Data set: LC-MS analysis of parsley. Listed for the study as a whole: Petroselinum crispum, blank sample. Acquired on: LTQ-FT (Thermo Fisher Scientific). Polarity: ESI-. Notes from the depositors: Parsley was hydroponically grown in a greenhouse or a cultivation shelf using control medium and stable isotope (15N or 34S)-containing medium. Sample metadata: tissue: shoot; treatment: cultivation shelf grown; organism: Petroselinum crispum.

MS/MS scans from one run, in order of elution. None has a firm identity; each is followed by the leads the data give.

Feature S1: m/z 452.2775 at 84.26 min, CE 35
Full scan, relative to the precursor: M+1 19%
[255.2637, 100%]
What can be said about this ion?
Best ion formula, uncertain: C21H43NO7P-. This scan alone may not settle the call.

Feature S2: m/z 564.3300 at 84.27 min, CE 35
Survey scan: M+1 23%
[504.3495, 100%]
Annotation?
Ion formula C27H51NO9P-; adduct and structure open. This scan alone may not settle the call.

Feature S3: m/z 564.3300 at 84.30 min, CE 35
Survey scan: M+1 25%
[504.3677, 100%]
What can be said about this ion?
Ion formula C27H51NO9P-; adduct and structure open. This scan alone may not settle the call. Much of the strong signal is not assigned to this ion.

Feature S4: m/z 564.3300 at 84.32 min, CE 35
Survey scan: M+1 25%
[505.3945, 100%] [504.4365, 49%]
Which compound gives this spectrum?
Ion formula C27H51NO9P-; adduct and structure open. This scan alone may not settle the call. Much of the strong signal is not assigned to this ion.

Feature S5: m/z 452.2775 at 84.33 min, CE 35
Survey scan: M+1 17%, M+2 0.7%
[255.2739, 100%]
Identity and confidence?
Best ion formula, uncertain: C21H43NO7P-. This scan alone may not settle the call.

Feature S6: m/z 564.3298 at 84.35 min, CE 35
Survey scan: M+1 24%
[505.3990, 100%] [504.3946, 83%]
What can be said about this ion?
Ion formula C27H51NO9P-; adduct and structure open. This scan alone may not settle the call. Much of the strong signal is not assigned to this ion.

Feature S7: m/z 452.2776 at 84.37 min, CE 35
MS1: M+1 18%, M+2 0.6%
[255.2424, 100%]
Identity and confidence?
Best ion formula, uncertain: C21H43NO7P-. This scan alone may not settle the call.

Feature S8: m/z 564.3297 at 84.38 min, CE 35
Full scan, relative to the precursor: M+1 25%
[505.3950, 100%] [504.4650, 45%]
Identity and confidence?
Ion formula C27H51NO9P-; adduct and structure open. This scan alone may not settle the call. Much of the strong signal is not assigned to this ion.

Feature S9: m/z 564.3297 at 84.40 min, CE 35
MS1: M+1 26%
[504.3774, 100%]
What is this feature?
Ion formula C27H51NO9P-; adduct and structure open. This scan alone may not settle the call. Much of the strong signal is not assigned to this ion.

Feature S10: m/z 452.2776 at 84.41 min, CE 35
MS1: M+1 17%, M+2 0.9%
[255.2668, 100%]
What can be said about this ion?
Best ion formula, uncertain: C21H43NO7P-. This scan alone may not settle the call.

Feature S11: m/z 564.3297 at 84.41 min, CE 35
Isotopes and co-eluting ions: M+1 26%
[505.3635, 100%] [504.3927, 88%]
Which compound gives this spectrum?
Ion formula C27H51NO9P-; adduct and structure open. This scan alone may not settle the call.

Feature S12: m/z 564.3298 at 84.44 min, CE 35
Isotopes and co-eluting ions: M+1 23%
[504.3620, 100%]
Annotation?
Ion formula C27H51NO9P-; adduct and structure open. This scan alone may not settle the call. Much of the strong signal is not assigned to this ion.

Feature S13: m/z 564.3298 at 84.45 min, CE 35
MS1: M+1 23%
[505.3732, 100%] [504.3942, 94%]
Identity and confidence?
Ion formula C27H51NO9P-; adduct and structure open. This scan alone may not settle the call. Much of the strong signal is not assigned to this ion.

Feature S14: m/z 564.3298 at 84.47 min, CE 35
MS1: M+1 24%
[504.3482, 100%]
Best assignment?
Likely formula C26H50NO7P ([M+HCOO]-, ion C27H51NO9P-). Likely class: Glycerophospholipids. This scan alone may not settle the call.

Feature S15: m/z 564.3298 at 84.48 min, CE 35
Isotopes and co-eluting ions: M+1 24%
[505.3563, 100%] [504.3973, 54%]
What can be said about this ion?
Ion formula C27H51NO9P-; adduct and structure open. This scan alone may not settle the call. Much of the strong signal is not assigned to this ion.

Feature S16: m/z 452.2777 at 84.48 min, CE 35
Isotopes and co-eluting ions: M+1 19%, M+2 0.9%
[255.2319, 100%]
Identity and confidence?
Tentatively the lipid LPE 16:0 (C21H44NO7P, [M-H]-).
Fragment ions: m/z 255.2319 C16H31O2-
